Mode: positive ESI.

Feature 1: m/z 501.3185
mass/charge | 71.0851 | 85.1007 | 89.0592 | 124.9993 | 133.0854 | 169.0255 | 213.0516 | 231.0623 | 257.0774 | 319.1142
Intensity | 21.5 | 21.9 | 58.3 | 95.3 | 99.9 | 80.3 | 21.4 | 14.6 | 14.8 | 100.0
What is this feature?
[M+H]+ of C23H49O9P; a weak lead is CCCCCCCCCCCCCOCCOCCOCCOCCOCCOP(=O)(O)O or something close to it. Estimated probability 0.51. tR 9.6 min.
Possible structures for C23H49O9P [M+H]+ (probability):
  CCCCCCCCCCCCCOCCOCCOCCOCCOCCOP(=O)(O)O 21%
  something else 79%
Peaks:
  319.1142 C10H24O9P+
  257.0774 C8H18O7P+
  231.0623 C6H16O7P+
  213.0516 C6H14O6P+
  169.0255 C4H10O5P+
  133.0854 C6H13O3+
  124.9993 C2H6O4P+
  89.0592 C4H9O2+
  85.1007 C6H13+
  71.0851 C5H11+

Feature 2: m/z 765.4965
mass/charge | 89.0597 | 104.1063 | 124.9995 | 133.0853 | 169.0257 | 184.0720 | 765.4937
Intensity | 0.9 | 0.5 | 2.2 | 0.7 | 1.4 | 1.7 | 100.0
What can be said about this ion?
Small ions: 133.0853 C6H13O3+, 104.1063 C5H14NO+, 89.0597 C4H9O2+. Possible markers: 133.0853 (polyethylene glycol unit), 104.1063 (choline), 89.0597 (polyethylene glycol unit). tR 9.7 min.

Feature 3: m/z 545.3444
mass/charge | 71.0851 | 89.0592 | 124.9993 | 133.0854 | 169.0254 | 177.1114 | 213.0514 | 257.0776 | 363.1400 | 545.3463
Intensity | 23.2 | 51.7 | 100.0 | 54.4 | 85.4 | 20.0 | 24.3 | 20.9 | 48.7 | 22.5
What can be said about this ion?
[M+H]+ of C25H53O10P; a weak lead is CCCCCCCCCCCCCOCCOCCOCCOCCOCCOCCOP(=O)(O)O or something close to it. Estimated probability 0.51. tR 9.7 min.
Possible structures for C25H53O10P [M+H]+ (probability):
  CCCCCCCCCCCCCOCCOCCOCCOCCOCCOCCOP(=O)(O)O 18%
  CC(C)CCCCCCCCCCOCCOCCOCCOCCOCCOCCOP(=O)(O)O 8%
  something else 74%
Peaks:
  545.3463 C25H54O10P+ (precursor)
  363.1400 C12H28O10P+
  257.0776 C8H18O7P+
  213.0514 C6H14O6P+
  177.1114 C8H17O4+
  169.0254 C4H10O5P+
  133.0854 C6H13O3+
  124.9993 C2H6O4P+
  89.0592 C4H9O2+
  71.0851 C5H11+

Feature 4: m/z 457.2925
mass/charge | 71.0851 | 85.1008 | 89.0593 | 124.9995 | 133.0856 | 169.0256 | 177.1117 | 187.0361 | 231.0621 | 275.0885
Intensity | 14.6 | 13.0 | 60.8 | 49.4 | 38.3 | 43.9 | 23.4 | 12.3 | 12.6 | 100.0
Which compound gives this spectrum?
[M+H]+ of C21H45O8P; a weak lead is CCCCCCCCCCCCCOCCOCCOCCOCCOP(=O)(O)O or something close to it. Class: Organic phosphoric acids and derivatives. Estimated probability 0.51. tR 9.7 min.
Possible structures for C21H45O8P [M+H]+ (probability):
  CCCCCCCCCCCCCOCCOCCOCCOCCOP(=O)(O)O 32%
  CC(C)CCCCCCCCCCOCCOCCOCCOCCOP(=O)(O)O (in silico) 3%
  something else 65%
Peaks:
  275.0885 C8H20O8P+
  231.0621 C6H16O7P+
  187.0361 C4H12O6P+
  177.1117 C8H17O4+
  169.0256 C4H10O5P+
  133.0856 C6H13O3+
  124.9995 C2H6O4P+
  89.0593 C4H9O2+
  85.1008 C6H13+
  71.0851 C5H11+

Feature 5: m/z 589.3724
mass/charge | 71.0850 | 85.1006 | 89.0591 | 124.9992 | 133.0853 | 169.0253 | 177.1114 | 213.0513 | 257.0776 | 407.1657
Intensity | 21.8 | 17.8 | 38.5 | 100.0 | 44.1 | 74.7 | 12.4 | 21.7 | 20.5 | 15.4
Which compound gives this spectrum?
Likely formula C27H57O11P ([M+H]+, ion C27H58O11P+). Estimated probability 0.80. tR 9.7 min.
Possible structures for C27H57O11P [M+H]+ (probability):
  CCCCCCCCCCCCCOCCOCCOCCOCCOCCOCCOCCOP(=O)(O)O (in silico) 6%
  CC(C)CCCCCCCCCCOCCOCCOCCOCCOCCOCCOCCOP(=O)(O)O (in silico) 4%
  something else 90%
Peaks:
  407.1657 C14H32O11P+
  257.0776 C8H18O7P+
  213.0513 C6H14O6P+
  177.1114 C8H17O4+
  169.0253 C4H10O5P+
  133.0853 C6H13O3+
  124.9992 C2H6O4P+
  89.0591 C4H9O2+
  85.1006 C6H13+
  71.0850 C5H11+

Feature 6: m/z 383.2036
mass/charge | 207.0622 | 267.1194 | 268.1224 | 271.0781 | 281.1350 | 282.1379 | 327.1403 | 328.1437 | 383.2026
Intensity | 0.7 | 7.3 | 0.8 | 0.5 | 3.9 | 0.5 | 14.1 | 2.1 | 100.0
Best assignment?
Likely Tributyl citrate, CCCCOC(=O)CC(O)(CC(=O)OCCCC)C(=O)OCCCC (C18H32O7, [M+Na]+). Estimated probability 0.86. tR 9.7 min.
Possible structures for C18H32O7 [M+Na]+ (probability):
  Tributyl citrate, CCCCOC(=O)CC(O)(CC(=O)OCCCC)C(=O)OCCCC 86%
  tris(2-methylpropyl) 2-hydroxypropane-1,2,3-tricarboxylate, CC(C)COC(=O)CC(O)(CC(=O)OCC(C)C)C(=O)OCC(C)C 6%
  something else 8%
Peaks:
  383.2026 C18H32NaO7+ (precursor)
  327.1403 C14H24NaO7+
  281.1350 C13H22NaO5+
  267.1194 C12H20NaO5+
  207.0622 C9H12NaO4+

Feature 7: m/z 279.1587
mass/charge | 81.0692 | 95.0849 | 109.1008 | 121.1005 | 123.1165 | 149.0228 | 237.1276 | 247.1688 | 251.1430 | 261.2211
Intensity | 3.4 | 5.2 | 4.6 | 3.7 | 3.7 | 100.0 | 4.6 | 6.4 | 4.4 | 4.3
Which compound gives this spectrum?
Likely formula C16H22O4 ([M+H]+, ion C16H23O4+). Estimated probability 1.00. tR 9.7 min.
Possible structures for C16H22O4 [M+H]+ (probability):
  Dibutyl phthalate, CCCCOC(=O)c1ccccc1C(=O)OCCCC 17%
  Octyl hydrogen phthalate, CCCCCCCCOC(=O)c1ccccc1C(=O)O 9%
  MEHP, CCCCC(CC)COC(=O)c1ccccc1C(=O)O 8%
  Diisobutyl phthalate, CC(C)COC(=O)c1ccccc1C(=O)OCC(C)C 7%
  di-sec-butyl phthalate, CCC(C)OC(=O)c1ccccc1C(=O)OC(C)CC 3%
  something else 56%
Peaks:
  149.0228 C8H5O3+
  109.1008 C8H13+
  95.0849 C7H11+

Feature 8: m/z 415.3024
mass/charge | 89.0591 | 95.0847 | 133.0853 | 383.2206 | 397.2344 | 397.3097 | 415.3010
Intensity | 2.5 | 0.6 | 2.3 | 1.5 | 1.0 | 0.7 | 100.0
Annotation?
[M+Na]+ of C21H44O6; a weak lead is 2-[2-[2-[2-(2-undecoxyethoxy)ethoxy]ethoxy]ethoxy]ethanol, CCCCCCCCCCCOCCOCCOCCOCCOCCO or something close to it. Another ion of the same compound would help confirm this. Estimated probability 0.58. tR 9.8 min.
Peaks:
  415.3010 C21H44NaO6+ (precursor)
  95.0847 C7H11+

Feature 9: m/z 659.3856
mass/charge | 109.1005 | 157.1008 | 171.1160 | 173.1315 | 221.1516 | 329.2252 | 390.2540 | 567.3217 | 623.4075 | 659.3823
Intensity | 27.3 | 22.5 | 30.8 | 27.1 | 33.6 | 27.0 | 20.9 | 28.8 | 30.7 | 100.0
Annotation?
Losses from the precursor: HCl to 623.4075. Small ions: 173.1315 C13H17+, 171.1160 C13H15+, 157.1008 C12H13+, 109.1005 C8H13+. tR 9.8 min.

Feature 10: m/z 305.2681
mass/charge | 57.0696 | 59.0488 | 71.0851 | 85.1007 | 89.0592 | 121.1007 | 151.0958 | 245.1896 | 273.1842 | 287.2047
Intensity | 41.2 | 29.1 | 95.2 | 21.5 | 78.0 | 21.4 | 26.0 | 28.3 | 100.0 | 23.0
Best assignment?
Likely formula C17H36O4 ([M+H]+, ion C17H37O4+). Estimated probability 0.96. tR 9.8 min.
Possible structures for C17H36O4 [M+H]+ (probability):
  2-[2-(2-undecoxyethoxy)ethoxy]ethanol, CCCCCCCCCCCOCCOCCOCCO 30%
  2-[2-[2-(8-methyldecoxy)ethoxy]ethoxy]ethanol, CCC(C)CCCCCCCOCCOCCOCCO 5%
  something else 65%
Peaks:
  151.0958 C6H15O4+
  121.1007 C9H13+
  85.1007 C6H13+
  71.0851 C5H11+
  59.0488 C3H7O+
  57.0696 C4H9+

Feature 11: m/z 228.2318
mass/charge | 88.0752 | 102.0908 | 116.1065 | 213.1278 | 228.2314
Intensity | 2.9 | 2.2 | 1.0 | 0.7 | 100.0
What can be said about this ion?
Likely Tetradecanamide, CCCCCCCCCCCCCC(N)=O or a close isomer (C14H29NO, [M+H]+). Estimated probability 0.74. tR 9.9 min.
Possible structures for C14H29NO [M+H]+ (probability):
  Tetradecanamide, CCCCCCCCCCCCCC(N)=O 74%
  N-methyltridecanamide, CCCCCCCCCCCCC(=O)NC 4%
  something else 22%
Peaks:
  228.2314 C14H30NO+ (precursor)
  116.1065 C6H14NO+
  102.0908 C5H12NO+
  88.0752 C4H10NO+

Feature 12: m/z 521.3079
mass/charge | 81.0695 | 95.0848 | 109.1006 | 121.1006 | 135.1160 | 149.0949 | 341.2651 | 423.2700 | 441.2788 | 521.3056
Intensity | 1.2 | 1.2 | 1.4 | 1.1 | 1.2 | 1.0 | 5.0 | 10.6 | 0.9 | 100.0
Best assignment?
Best ion formula, uncertain: C27H46NaO8+. Estimated probability 0.61. tR 10.0 min.
Peaks:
  521.3056 C27H46NaO8+ (precursor)
  423.2700 C22H40NaO6+
  341.2651 C18H38NaO4+
  149.0949 C10H13O+
  135.1160 C10H15+
  121.1006 C9H13+
  109.1006 C8H13+
  95.0848 C7H11+
  81.0695 C6H9+

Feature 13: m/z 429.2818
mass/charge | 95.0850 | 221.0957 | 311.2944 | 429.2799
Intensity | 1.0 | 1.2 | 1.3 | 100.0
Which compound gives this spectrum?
Ion formula C21H42NaO7+; adduct and structure open. Another ion of the same compound would help confirm this. tR 10.0 min.

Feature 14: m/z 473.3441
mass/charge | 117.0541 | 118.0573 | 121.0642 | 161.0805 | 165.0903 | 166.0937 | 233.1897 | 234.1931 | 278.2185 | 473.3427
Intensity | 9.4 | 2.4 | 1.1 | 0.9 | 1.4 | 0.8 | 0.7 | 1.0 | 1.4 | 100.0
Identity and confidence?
Likely formula C24H50O7 ([M+Na]+, ion C24H50NaO7+). Another ion of the same compound would help confirm this. Estimated probability 0.71. tR 10.0 min.
Peaks:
  473.3427 C24H50NaO7+ (precursor)
  233.1897 C16H25O+
  165.0903 C10H13O2+
  161.0805 C7H13O4+
  121.0642 C8H9O+
  117.0541 C5H9O3+

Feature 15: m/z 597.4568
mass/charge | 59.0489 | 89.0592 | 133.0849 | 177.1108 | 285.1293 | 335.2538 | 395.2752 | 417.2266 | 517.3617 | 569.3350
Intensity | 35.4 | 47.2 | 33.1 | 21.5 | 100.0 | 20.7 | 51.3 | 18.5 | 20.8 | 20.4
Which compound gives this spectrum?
Best ion formula, uncertain: C31H65O10+. tR 10.1 min.

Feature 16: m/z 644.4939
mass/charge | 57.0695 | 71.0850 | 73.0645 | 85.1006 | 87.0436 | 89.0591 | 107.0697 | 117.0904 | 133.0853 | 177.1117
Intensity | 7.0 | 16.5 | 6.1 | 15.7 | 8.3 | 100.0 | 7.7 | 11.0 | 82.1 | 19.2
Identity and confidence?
[M+NH4]+ of C32H66O11; a weak lead is CCCCCCCCCCCCOCCOCCOCCOCCOCCOCCOCCOCCOCCOCCO or something close to it. Class: Organooxygen compounds. Estimated probability 0.52. tR 10.1 min.
Possible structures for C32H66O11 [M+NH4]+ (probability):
  CCCCCCCCCCCCOCCOCCOCCOCCOCCOCCOCCOCCOCCOCCO 52%
  something else 48%
Peaks:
  177.1117 C8H17O4+
  133.0853 C6H13O3+
  117.0904 C6H13O2+
  107.0697 C4H11O3+
  89.0591 C4H9O2+
  87.0436 C4H7O2+
  85.1006 C6H13+
  73.0645 C4H9O+
  71.0850 C5H11+
  57.0695 C4H9+

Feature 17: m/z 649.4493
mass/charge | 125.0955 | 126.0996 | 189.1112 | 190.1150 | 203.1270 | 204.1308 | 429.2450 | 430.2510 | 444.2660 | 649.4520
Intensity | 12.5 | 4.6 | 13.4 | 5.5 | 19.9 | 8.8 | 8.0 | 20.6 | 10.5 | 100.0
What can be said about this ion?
Small ions: 125.0955 C8H13O+. tR 10.1 min.

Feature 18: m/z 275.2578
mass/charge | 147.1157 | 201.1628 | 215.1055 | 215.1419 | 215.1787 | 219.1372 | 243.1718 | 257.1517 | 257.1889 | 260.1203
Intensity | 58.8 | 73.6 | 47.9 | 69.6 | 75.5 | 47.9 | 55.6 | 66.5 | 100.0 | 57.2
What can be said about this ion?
Ion formula C16H35O3+; adduct and structure open. A better scan would help confirm this. tR 10.2 min.

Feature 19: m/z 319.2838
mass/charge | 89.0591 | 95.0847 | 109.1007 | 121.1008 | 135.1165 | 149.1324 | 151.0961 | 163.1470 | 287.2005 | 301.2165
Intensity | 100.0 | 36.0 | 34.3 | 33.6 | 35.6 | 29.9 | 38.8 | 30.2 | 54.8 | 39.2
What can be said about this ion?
Likely Triethylene Glycol Monododecyl Ether, CCCCCCCCCCCCOCCOCCOCCO or a close isomer (C18H38O4, [M+H]+). A better scan would help confirm this. Estimated probability 0.76. tR 10.2 min.
Possible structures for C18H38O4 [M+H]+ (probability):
  Triethylene Glycol Monododecyl Ether, CCCCCCCCCCCCOCCOCCOCCO 47%
  something else 53%
Peaks:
  163.1470 C12H19+
  151.0961 C6H15O4+
  149.1324 C11H17+
  135.1165 C10H15+
  121.1008 C9H13+
  109.1007 C8H13+
  95.0847 C7H11+

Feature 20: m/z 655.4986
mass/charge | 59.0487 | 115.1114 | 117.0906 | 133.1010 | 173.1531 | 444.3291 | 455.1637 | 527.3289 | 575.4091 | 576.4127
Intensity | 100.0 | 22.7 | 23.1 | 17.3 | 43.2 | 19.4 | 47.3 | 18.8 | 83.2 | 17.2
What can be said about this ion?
Best ion formula, uncertain: C34H71O11+. Estimated probability 0.57. tR 10.3 min.
Possible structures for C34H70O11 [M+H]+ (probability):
  CCCCOC(C)COC(C)COC(C)COC(C)COC(C)COC(C)COC(C)COC(C)COC(C)COC(C)CO 21%
  something else 79%
Peaks:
  173.1531 C10H21O2+
  133.1010 C10H13+
  117.0906 C6H13O2+
  115.1114 C7H15O+
  59.0487 C3H7O+

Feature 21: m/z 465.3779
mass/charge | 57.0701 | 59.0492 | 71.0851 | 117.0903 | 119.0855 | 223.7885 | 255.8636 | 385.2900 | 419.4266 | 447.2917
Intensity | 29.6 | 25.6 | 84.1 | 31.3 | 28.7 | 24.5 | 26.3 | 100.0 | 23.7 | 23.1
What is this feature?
Best ion formula, uncertain: C25H53O7+. A better scan would help confirm this. tR 10.3 min.

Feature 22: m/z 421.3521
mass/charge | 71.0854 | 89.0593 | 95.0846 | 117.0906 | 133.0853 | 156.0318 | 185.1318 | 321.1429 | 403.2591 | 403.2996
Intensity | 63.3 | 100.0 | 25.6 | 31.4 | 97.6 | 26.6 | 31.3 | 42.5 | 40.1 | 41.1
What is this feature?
Likely formula C23H48O6 ([M+H]+, ion C23H49O6+). tR 10.4 min.

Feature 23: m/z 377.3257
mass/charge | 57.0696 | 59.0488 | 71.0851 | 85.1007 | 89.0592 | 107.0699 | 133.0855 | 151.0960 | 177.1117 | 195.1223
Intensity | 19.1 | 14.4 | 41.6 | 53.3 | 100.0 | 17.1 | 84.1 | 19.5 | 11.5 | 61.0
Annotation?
[M+H]+ of C21H44O5; a weak lead is 2-[2-[2-(2-tridecoxyethoxy)ethoxy]ethoxy]ethanol, CCCCCCCCCCCCCOCCOCCOCCOCCO or something close to it. Estimated probability 0.57. tR 10.4 min.
Possible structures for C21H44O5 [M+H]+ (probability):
  2-[2-[2-(2-tridecoxyethoxy)ethoxy]ethoxy]ethanol, CCCCCCCCCCCCCOCCOCCOCCOCCO 57%
  something else 43%
Peaks:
  195.1223 C8H19O5+
  151.0960 C6H15O4+
  107.0699 C4H11O3+
  85.1007 C6H13+
  71.0851 C5H11+
  59.0488 C3H7O+
  57.0696 C4H9+

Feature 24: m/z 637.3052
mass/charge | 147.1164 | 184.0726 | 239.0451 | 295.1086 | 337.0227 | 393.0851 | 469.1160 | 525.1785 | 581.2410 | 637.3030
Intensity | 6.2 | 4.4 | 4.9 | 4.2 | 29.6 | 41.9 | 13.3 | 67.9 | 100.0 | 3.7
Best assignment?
[M+H]+ of C33H50O8P2; best candidate, uncertain: CC(C)(C)c1ccc(OP2(=O)OCC3(CO2)COP(=O)(Oc2ccc(C(C)(C)C)cc2C(C)(C)C)OC3)c(C(C)(C)C)c1. A better scan would help confirm this. Estimated probability 0.60. tR 10.5 min.
Possible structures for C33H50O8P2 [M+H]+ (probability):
  CC(C)(C)c1ccc(OP2(=O)OCC3(CO2)COP(=O)(Oc2ccc(C(C)(C)C)cc2C(C)(C)C)OC3)c(C(C)(C)C)c1 60%
  something else 40%
Peaks:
  637.3030 C33H51O8P2+ (precursor)
  581.2410 C29H43O8P2+
  525.1785 C25H35O8P2+
  469.1160 C21H27O8P2+
  393.0851 C15H23O8P2+
  337.0227 C11H15O8P2+
  295.1086 C15H20O4P+
  239.0451 C11H12O4P+
  147.1164 C11H15+

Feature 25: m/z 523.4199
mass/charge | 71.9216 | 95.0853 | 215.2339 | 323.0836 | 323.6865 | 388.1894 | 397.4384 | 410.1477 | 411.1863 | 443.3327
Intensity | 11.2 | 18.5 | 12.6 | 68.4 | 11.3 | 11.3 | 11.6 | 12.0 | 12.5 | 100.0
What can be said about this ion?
Best ion formula, uncertain: C28H59O8+. A better scan would help confirm this. tR 10.5 min.

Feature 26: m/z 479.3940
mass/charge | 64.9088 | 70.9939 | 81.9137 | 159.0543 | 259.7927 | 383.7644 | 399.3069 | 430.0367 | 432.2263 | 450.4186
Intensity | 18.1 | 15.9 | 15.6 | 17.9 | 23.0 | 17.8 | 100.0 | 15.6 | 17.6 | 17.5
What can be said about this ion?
Ion formula C26H55O7+; adduct and structure open. A better scan would help confirm this. tR 10.6 min.

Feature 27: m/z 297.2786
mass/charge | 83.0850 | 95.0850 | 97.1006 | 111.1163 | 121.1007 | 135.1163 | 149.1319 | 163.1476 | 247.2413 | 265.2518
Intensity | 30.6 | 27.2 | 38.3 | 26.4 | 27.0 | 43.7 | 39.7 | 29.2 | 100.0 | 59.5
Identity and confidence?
Likely formula C19H36O2 ([M+H]+, ion C19H37O2+). Class: Fatty Acyls. Estimated probability 0.96. tR 10.6 min.
Peaks:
  265.2518 C18H33O+
  247.2413 C18H31+
  163.1476 C12H19+
  149.1319 C11H17+
  135.1163 C10H15+
  121.1007 C9H13+
  111.1163 C8H15+
  97.1006 C7H13+
  95.0850 C7H11+
  83.0850 C6H11+

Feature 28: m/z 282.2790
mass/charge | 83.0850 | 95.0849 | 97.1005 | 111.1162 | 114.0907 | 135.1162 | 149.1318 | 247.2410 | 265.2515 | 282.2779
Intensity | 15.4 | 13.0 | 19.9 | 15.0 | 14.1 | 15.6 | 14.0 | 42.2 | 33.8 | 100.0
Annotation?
Tentatively the lipid FA 18:1 amide (C18H35NO, [M+H]+). Estimated probability 0.53. tR 10.6 min.
Peaks:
  282.2779 C18H36NO+ (precursor)
  265.2515 C18H33O+
  247.2410 C18H31+
  149.1318 C11H17+
  135.1162 C10H15+
  114.0907 C6H12NO+
  111.1162 C8H15+
  97.1005 C7H13+
  95.0849 C7H11+
  83.0850 C6H11+

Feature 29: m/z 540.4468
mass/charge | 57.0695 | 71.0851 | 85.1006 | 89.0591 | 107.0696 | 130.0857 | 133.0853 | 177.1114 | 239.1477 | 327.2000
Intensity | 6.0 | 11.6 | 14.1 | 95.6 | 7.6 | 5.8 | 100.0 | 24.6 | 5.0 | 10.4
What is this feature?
[M+NH4]+ of C28H58O8; a weak lead is CCCCCCCCCCCCCCOCCOCCOCCOCCOCCOCCOCCO or something close to it. Estimated probability 0.58. tR 10.7 min.
Possible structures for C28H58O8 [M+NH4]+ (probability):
  CCCCCCCCCCCCCCOCCOCCOCCOCCOCCOCCOCCO 58%
  something else 42%
Peaks:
  327.2000 C14H31O8+
  239.1477 C10H23O6+
  107.0696 C4H11O3+
  85.1006 C6H13+
  71.0851 C5H11+
  57.0695 C4H9+

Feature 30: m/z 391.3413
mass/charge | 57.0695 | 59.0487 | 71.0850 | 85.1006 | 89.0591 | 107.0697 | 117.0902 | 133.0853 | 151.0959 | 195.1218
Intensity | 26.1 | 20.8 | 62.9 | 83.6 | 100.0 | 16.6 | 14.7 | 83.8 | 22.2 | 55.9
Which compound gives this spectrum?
[M+H]+ of C22H46O5; a weak lead is 2-[2-[2-(2-tetradecoxyethoxy)ethoxy]ethoxy]ethanol, CCCCCCCCCCCCCCOCCOCCOCCOCCO or something close to it. Estimated probability 0.62. tR 10.7 min.
Possible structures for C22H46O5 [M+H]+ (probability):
  2-[2-[2-(2-tetradecoxyethoxy)ethoxy]ethoxy]ethanol, CCCCCCCCCCCCCCOCCOCCOCCOCCO 62%
  something else 38%
Peaks:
  195.1218 C8H19O5+
  151.0959 C6H15O4+
  117.0902 C6H13O2+
  107.0697 C4H11O3+
  85.1006 C6H13+
  71.0850 C5H11+
  59.0487 C3H7O+
  57.0695 C4H9+

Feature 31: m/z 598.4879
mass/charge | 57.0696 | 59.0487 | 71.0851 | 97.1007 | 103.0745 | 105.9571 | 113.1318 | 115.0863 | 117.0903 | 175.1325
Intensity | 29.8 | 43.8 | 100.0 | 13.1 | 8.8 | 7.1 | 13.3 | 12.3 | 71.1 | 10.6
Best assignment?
Likely formula C31H64O9 ([M+NH4]+, ion C31H68NO9+). Estimated probability 0.87. tR 10.7 min.
Peaks:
  175.1325 C9H19O3+
  117.0903 C6H13O2+
  113.1318 C8H17+
  103.0745 C5H11O2+
  97.1007 C7H13+
  71.0851 C5H11+
  59.0487 C3H7O+
  57.0696 C4H9+

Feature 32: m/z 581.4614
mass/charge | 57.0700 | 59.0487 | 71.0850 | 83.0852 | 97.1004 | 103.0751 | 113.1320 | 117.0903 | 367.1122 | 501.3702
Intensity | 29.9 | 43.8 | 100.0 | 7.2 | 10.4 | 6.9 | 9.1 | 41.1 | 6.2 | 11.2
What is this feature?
Best ion formula, uncertain: C31H65O9+. Estimated probability 0.56. tR 10.7 min.
Peaks:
  117.0903 C6H13O2+
  113.1320 C8H17+
  103.0751 C5H11O2+
  97.1004 C7H13+
  83.0852 C6H11+
  71.0850 C5H11+
  59.0487 C3H7O+
  57.0700 C4H9+

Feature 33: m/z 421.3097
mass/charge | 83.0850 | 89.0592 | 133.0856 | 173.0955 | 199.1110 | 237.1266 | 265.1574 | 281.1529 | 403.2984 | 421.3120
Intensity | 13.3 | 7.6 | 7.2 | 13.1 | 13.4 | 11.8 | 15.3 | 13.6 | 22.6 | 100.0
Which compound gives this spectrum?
Losses from the precursor: H2O to 403.2984. Small ions: 133.0856 C6H13O3+, 89.0592 C4H9O2+, 83.0850 C6H11+. Possible markers: 133.0856 (polyethylene glycol unit), 89.0592 (polyethylene glycol unit). tR 10.8 min.

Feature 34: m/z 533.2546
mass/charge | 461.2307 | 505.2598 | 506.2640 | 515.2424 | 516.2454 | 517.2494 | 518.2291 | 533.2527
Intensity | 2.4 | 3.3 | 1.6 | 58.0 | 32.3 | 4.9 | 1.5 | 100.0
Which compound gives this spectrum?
Best ion formula, uncertain: C33H33N4O3+. Estimated probability 0.60. tR 10.8 min.
Peaks:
  533.2527 C33H33N4O3+ (precursor)
  515.2424 C33H31N4O2+
  461.2307 C30H29N4O+

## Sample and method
Source given for the study: environmental samples
MS platform: LTQ Orbitrap Elite
Material: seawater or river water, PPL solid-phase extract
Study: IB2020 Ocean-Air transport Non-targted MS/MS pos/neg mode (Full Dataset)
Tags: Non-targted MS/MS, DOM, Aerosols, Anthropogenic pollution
